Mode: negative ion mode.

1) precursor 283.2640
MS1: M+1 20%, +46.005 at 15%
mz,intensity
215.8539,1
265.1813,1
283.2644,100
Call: Composition C18H35O2-; not identified further. This scan alone may not settle the call. RT 0.5 min. CE 28.

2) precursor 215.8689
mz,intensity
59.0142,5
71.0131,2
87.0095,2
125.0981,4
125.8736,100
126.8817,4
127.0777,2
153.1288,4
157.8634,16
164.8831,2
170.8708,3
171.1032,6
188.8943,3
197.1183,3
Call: Not annotated. RT 1.0 min. CE 28.

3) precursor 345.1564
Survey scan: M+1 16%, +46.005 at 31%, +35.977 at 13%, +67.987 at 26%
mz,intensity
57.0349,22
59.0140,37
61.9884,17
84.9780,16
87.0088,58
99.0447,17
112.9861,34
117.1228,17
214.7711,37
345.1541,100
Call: Composition C16H25O8-; not identified further. This scan alone may not settle the call. Confidence 0.92. RT 1.2 min. CE 28.
Peak assignments: 57.0349 C3H5O-; 59.0140 C2H3O2-; 87.0088 C3H3O3-; 99.0447 C5H7O2-; 345.1541 precursor

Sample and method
Organism: Mus musculus
Acquired on: Thermo Q Exactive HF hybrid Orbitrap
Sample: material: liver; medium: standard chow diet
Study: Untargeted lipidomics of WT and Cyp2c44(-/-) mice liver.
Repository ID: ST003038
